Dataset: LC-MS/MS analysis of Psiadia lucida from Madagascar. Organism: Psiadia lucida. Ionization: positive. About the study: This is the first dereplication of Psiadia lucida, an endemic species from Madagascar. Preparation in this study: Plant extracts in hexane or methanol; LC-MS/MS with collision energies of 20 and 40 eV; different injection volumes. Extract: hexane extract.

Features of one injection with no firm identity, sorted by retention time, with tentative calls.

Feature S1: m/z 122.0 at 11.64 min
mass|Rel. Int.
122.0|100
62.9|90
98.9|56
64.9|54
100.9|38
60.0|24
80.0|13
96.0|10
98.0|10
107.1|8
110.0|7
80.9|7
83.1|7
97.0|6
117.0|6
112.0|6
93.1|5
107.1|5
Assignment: Likely inorganic or metal-containing ion.

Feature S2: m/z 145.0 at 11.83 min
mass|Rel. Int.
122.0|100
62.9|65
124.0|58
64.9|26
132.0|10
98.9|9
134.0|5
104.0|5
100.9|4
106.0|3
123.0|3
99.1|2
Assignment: Likely inorganic or metal-containing ion.

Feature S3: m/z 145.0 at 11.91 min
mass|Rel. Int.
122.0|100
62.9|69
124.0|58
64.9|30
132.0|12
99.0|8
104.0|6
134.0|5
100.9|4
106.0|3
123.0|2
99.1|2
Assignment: Likely inorganic or metal-containing ion.

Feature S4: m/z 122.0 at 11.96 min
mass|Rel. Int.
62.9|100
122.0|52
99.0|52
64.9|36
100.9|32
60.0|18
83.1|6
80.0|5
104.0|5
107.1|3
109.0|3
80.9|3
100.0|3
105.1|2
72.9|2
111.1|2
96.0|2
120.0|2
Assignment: Likely inorganic or metal-containing ion.

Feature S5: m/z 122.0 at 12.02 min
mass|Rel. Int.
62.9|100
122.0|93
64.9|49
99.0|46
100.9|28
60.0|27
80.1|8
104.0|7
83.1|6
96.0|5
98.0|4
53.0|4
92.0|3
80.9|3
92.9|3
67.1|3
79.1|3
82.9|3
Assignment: Likely inorganic or metal-containing ion.

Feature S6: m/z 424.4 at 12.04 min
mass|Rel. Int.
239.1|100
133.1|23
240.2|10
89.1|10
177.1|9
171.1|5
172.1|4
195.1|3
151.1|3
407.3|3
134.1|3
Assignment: Ion formula C22H50NO6+; adduct and structure open. This scan alone may not settle the call.

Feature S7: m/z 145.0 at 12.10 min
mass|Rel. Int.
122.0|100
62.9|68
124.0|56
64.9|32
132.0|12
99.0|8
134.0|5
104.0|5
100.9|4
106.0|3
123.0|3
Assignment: Likely inorganic or metal-containing ion.

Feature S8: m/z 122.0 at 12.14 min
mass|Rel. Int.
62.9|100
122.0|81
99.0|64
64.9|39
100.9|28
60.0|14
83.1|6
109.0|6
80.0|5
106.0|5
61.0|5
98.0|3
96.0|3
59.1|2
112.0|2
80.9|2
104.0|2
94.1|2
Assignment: Likely inorganic or metal-containing ion.

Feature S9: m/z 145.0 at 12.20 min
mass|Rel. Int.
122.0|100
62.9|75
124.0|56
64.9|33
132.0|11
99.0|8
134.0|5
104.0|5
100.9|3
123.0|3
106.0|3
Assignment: Likely inorganic or metal-containing ion.

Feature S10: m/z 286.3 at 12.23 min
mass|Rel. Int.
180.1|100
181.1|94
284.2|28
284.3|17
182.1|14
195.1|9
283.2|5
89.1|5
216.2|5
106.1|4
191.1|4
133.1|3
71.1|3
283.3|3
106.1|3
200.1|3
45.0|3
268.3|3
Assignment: Ion formula probably C20H32N+. This scan alone may not settle the call.

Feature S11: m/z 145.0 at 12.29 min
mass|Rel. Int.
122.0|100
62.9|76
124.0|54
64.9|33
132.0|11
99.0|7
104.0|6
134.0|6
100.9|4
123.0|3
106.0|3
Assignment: Likely inorganic or metal-containing ion.

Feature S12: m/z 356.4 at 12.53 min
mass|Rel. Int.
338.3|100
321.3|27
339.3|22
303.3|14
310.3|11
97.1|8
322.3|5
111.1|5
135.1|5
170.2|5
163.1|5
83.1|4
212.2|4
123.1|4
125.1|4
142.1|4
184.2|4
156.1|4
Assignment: C22H46NO2+; most likely C22H45NO2 as [M+H]+. No structure assigned.

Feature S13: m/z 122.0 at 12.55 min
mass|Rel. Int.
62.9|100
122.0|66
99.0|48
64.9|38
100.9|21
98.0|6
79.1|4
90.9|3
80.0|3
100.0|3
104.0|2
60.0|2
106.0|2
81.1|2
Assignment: Likely inorganic or metal-containing ion.

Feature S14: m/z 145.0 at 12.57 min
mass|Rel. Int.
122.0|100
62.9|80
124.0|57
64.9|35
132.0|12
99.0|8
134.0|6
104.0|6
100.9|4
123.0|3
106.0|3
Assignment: Likely inorganic or metal-containing ion.

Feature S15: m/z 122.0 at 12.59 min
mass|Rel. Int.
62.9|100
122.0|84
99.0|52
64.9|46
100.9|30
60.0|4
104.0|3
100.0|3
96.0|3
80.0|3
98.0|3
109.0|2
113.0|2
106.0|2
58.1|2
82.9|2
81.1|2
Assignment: Likely inorganic or metal-containing ion.

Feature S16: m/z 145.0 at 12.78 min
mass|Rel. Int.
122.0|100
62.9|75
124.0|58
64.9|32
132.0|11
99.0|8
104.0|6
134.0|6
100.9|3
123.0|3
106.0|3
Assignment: Likely inorganic or metal-containing ion.

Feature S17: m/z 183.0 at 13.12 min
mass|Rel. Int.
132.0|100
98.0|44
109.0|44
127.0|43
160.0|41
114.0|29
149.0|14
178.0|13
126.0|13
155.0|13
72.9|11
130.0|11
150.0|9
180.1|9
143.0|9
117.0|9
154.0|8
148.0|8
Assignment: Likely inorganic or metal-containing ion.

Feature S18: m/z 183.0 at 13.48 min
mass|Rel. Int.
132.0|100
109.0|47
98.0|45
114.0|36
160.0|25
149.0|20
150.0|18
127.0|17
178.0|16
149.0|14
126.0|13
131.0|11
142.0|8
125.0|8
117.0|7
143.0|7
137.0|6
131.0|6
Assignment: Likely inorganic or metal-containing ion.

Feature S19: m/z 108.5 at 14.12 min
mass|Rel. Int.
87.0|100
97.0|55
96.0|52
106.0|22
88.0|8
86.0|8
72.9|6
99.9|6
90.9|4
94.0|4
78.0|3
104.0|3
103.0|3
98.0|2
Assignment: Likely inorganic or metal-containing ion. This scan alone may not settle the call.

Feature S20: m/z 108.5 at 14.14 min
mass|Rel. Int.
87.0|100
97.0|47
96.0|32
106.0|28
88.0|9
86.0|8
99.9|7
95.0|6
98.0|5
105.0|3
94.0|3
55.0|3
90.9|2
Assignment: Likely inorganic or metal-containing ion. This scan alone may not settle the call.

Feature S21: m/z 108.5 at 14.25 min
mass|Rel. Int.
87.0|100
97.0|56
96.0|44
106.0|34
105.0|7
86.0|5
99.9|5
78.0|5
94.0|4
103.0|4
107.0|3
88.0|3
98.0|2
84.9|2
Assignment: Likely inorganic or metal-containing ion. This scan alone may not settle the call.

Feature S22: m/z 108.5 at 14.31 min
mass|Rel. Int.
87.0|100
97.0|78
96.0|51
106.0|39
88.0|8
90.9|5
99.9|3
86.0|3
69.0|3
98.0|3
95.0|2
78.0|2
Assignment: Likely inorganic or metal-containing ion. This scan alone may not settle the call.

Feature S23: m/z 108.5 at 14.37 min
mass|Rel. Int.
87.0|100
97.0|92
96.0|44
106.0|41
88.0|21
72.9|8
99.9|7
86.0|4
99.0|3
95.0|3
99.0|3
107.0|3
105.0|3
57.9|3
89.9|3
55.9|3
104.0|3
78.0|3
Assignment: Likely inorganic or metal-containing ion. This scan alone may not settle the call.

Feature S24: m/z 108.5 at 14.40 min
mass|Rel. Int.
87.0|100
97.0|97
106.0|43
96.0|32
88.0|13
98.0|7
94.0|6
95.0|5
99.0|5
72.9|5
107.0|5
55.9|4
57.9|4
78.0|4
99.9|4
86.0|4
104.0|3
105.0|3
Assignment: Likely inorganic or metal-containing ion. This scan alone may not settle the call.

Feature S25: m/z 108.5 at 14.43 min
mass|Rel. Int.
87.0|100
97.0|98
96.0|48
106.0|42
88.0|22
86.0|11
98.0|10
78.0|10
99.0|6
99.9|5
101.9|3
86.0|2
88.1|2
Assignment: Likely inorganic or metal-containing ion. This scan alone may not settle the call.
